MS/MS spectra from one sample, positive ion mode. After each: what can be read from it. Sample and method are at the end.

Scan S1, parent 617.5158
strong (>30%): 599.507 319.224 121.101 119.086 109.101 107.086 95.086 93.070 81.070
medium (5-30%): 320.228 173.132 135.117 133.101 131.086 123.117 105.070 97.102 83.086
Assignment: Ion formula probably C39H69O5+. (p = 0.70). It comes off at 6.0 min.
Peak formulas, by exact mass: 81.070 C6H9+; 83.086 C6H11+; 93.070 C7H9+; 95.086 C7H11+; 97.102 C7H13+; 105.070 C8H9+; 107.086 C8H11+; 109.101 C8H13+; 119.086 C9H11+; 123.117 C9H15+; 131.086 C10H11+; 173.132 C13H17+; 599.507 C39H67O4+

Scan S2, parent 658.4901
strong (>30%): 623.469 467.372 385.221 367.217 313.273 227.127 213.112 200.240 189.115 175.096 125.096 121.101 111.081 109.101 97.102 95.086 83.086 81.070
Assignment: Ion formula probably C36H68NO9+. (p = 0.81). It comes off at 6.0 min.
Peak formulas, by exact mass: 81.070 C6H9+; 83.086 C6H11+; 95.086 C7H11+; 97.102 C7H13+; 109.101 C8H13+; 111.081 C7H11O+; 125.096 C8H13O+; 175.096 C8H15O4+; 189.115 C12H15NO+•; 213.112 C11H17O4+; 227.127 C12H19O4+; 313.273 C19H37O3+; 385.221 C20H33O7+; 467.372 C28H51O5+

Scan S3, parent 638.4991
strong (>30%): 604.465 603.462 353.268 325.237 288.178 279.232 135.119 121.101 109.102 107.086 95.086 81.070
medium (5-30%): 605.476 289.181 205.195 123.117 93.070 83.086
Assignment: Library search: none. No formula scored well. Mass differences fit H2O + NH3 to 603.462. Low-mass fragments fit 123.117 C9H15+, 109.102 C8H13+, 107.086 C8H11+, 95.086 C7H11+, 93.070 C7H9+, 83.086 C6H11+, 81.070 C6H9+. It comes off at 6.0 min.

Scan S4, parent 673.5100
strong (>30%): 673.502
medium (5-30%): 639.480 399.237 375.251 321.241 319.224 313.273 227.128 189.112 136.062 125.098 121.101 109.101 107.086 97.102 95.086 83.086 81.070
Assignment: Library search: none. No formula scored well. Low-mass fragments fit 109.101 C8H13+, 107.086 C8H11+, 97.102 C7H13+, 95.086 C7H11+, 83.086 C6H11+, 81.070 C6H9+. It comes off at 6.0 min.

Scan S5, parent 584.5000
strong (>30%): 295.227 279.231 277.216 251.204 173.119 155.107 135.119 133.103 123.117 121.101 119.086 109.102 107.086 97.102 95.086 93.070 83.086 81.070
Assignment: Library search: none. No formula scored well. Low-mass fragments fit 123.117 C9H15+, 119.086 C9H11+, 109.102 C8H13+, 107.086 C8H11+, 97.102 C7H13+, 95.086 C7H11+, 93.070 C7H9+, 83.086 C6H11+, 81.070 C6H9+. It comes off at 6.0 min.

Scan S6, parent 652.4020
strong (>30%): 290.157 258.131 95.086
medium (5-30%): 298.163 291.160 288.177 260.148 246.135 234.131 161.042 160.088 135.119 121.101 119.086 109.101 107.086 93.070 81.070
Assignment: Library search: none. No formula scored well. Low-mass fragments fit 119.086 C9H11+, 109.101 C8H13+, 107.086 C8H11+, 95.086 C7H11+, 93.070 C7H9+, 81.070 C6H9+. It comes off at 6.0 min.

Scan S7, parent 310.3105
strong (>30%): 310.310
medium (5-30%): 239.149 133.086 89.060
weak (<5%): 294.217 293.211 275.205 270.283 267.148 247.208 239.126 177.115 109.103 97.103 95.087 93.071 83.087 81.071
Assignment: The ion is C20H40NO+. A better scan would help confirm this. It comes off at 6.1 min.

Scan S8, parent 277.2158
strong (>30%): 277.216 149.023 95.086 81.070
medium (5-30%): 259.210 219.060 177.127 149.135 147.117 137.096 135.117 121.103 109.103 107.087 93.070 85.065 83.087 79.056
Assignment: The ion is C18H29O2+. Another ion of the same compound would help confirm this. It comes off at 6.1 min.

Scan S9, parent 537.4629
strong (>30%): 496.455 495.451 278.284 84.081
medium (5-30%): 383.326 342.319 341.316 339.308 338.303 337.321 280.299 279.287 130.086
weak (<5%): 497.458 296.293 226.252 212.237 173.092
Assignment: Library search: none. No formula scored well. Mass differences fit C2H2O to 495.451. Low-mass fragments fit 84.081 C5H10N+. Commonly read as 84.081 (lysine or pipecolate immonium), though other structures fit. It comes off at 6.1 min.

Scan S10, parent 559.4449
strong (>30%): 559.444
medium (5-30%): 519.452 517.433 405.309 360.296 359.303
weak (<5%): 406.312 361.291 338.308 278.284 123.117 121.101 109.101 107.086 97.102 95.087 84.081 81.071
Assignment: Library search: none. No formula scored well. Mass differences fit C2H2O to 517.433. Low-mass fragments fit 123.117 C9H15+, 109.101 C8H13+, 107.086 C8H11+, 97.102 C7H13+, 84.081 C5H10N+, 81.071 C6H9+. Commonly read as 84.081 (lysine or pipecolate immonium), though other structures fit. It comes off at 6.1 min.

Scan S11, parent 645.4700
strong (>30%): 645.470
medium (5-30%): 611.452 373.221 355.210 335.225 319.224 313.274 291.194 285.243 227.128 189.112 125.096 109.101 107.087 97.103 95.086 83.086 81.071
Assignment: Ion formula probably C37H66NaO7+. A better scan would help confirm this. (p = 0.83). It comes off at 6.1 min.
Chance of each structure for C37H66O7 [M+Na]+: Bullatacin, CCCCCCCCCCC(O)C1CCC(C2CCC(C(O)CCCCCCCCCCC(O)CC3=CC(C)OC3=O)O2)O1, p=0.08; Squamocin, CCCCCCC(O)CCCC(O)C1CCC(C2CCC(C(O)CCCCCCCCCCCCC3=CC(C)OC3=O)O2)O1, p=0.04; Bullatacinone, CCCCCCCCCCC(O)C1CCC(C2CCC(C(O)CCCCCCCCCCC3CC(CC(C)=O)C(=O)O3)O2)O1, p=0.03; none of these, p=0.85
Peak formulas, by exact mass: 83.086 C6H11+; 95.086 C7H11+; 109.101 C8H13+; 125.096 C8H13O+; 189.112 C9H17O4+; 227.128 C12H19O4+; 285.243 C17H33O3+; 291.194 C16H28NaO3+; 313.274 C19H37O3+; 319.224 C18H32NaO3+; 645.470 C37H66NaO7+ (precursor)

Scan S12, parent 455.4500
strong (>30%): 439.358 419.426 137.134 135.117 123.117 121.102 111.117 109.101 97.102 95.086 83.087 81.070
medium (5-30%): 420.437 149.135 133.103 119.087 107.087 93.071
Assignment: Ion formula probably C29H59O3+. (p = 0.69). It comes off at 6.1 min.
Peak formulas, by exact mass: 81.070 C6H9+; 95.086 C7H11+; 97.102 C7H13+; 109.101 C8H13+; 111.117 C8H15+; 123.117 C9H15+; 419.426 C29H55O+

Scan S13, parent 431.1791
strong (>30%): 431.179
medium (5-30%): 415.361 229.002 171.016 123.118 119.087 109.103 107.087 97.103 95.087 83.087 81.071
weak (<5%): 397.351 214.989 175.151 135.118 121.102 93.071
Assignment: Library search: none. No formula scored well. It comes off at 6.1 min.

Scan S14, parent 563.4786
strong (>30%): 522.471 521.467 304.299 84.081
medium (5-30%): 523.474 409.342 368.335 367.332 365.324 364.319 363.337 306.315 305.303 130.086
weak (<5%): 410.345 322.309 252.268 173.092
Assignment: Ion formula probably C34H63N2O4+. (p = 0.53). It comes off at 6.1 min.
Peak formulas, by exact mass: 84.081 C5H10N+; 130.086 C6H12NO2+; 252.268 C17H34N+; 304.299 C21H38N+; 306.315 C21H40N+; 363.337 C23H43N2O+; 364.319 C23H42NO2+; 367.332 C22H43N2O2+; 409.342 C24H45N2O3+; 521.467 C32H61N2O3+

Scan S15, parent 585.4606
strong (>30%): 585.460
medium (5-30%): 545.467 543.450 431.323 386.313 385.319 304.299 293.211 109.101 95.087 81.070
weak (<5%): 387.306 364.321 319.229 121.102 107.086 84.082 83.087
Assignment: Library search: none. No formula scored well. Mass differences fit C2H2O to 543.450. Low-mass fragments fit 109.101 C8H13+, 107.086 C8H11+, 84.082 C5H10N+, 81.070 C6H9+. Commonly read as 84.082 (lysine or pipecolate immonium), though other structures fit. It comes off at 6.1 min.

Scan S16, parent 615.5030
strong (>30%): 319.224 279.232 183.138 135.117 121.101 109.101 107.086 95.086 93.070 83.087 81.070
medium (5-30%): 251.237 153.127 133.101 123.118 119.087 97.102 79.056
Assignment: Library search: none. No formula scored well. Low-mass fragments fit 109.101 C8H13+, 107.086 C8H11+, 97.102 C7H13+, 95.086 C7H11+, 93.070 C7H9+, 81.070 C6H9+. It comes off at 6.1 min.

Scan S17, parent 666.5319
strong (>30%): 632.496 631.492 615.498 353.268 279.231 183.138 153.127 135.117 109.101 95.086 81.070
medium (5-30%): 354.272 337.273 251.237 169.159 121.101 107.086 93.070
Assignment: Ion formula probably C39H72NO7+. It comes off at 6.1 min.
Peak formulas, by exact mass: 81.070 C6H9+; 93.070 C7H9+; 95.086 C7H11+; 107.086 C8H11+; 109.101 C8H13+; 153.127 C10H17O+; 169.159 C11H21O+; 183.138 C11H19O2+; 251.237 C17H31O+; 279.231 C18H31O2+; 337.273 C21H37O3+; 353.268 C21H37O4+; 631.492 C39H67O6+

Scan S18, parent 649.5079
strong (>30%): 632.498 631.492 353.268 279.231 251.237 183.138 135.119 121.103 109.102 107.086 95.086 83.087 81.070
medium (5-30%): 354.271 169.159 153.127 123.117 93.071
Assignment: Ion formula probably C39H69O7+. It comes off at 6.1 min.
Peak formulas, by exact mass: 81.070 C6H9+; 95.086 C7H11+; 107.086 C8H11+; 109.102 C8H13+; 123.117 C9H15+; 153.127 C10H17O+; 169.159 C11H21O+; 183.138 C11H19O2+; 251.237 C17H31O+; 279.231 C18H31O2+; 353.268 C21H37O4+; 631.492 C39H67O6+

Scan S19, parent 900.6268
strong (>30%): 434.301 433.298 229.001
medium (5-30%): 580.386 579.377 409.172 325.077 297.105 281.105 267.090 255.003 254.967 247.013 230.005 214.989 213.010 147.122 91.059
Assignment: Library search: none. No formula scored well. It comes off at 6.1 min.

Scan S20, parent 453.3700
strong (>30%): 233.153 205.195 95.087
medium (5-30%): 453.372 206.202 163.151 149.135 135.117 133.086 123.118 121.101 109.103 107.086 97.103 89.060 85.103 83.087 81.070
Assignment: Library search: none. No formula scored well. Low-mass fragments fit 107.086 C8H11+, 89.060 C4H9O2+, 81.070 C6H9+. Commonly read as 89.060 (polyethylene glycol unit), though other structures fit. It comes off at 6.1 min.

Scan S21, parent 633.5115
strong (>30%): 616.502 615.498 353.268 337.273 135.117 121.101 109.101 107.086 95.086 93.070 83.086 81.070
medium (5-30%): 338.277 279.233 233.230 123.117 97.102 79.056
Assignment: [M+H]+ of C39H68O6; a weak lead is CCCCCC=CCC=CCCCCCCCC(=O)OCC(COO)OC(=O)CCCCCCCC=CCC=CCCCCC or something close to it. (p = 0.50). It comes off at 6.1 min.
Peak formulas, by exact mass: 81.070 C6H9+; 83.086 C6H11+; 93.070 C7H9+; 95.086 C7H11+; 97.102 C7H13+; 107.086 C8H11+; 109.101 C8H13+; 123.117 C9H15+; 279.233 C18H31O2+; 337.273 C21H37O3+; 353.268 C21H37O4+; 615.498 C39H67O5+

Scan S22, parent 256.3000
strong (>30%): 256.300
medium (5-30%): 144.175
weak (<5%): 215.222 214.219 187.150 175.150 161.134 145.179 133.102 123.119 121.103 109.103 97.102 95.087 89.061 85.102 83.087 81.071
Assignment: The ion is C17H38N+. A better scan would help confirm this. It comes off at 6.2 min.

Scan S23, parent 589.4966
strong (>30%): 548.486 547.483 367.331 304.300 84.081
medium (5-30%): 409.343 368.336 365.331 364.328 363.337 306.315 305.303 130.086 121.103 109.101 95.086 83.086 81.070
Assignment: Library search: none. No formula scored well. Low-mass fragments fit 109.101 C8H13+, 95.086 C7H11+, 84.081 C5H10N+, 83.086 C6H11+, 81.070 C6H9+. Commonly read as 84.081 (lysine or pipecolate immonium), though other structures fit. It comes off at 6.2 min.

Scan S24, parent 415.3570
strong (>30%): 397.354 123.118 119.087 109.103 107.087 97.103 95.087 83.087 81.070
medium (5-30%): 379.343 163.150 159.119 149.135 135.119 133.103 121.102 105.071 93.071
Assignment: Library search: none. No formula scored well. Low-mass fragments fit 105.071 C8H9+, 81.070 C6H9+. It comes off at 6.2 min.

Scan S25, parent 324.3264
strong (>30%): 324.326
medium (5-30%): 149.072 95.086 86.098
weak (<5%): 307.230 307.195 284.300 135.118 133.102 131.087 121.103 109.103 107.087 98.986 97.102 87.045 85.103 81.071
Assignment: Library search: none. No formula scored well. Low-mass fragments fit 97.102 C7H13+, 95.086 C7H11+, 87.045 C4H7O2+. It comes off at 6.2 min.

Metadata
Species named by the depositors: Homo sapiens
Instrument: Q Exactive
Preparation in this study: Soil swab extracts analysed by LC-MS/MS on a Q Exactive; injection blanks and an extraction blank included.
Time: 14 days since placement
Setting: pine forest
Treatment: corpse decomposition
Material: soil beneath corpse left hip
Health: post rupture
Title: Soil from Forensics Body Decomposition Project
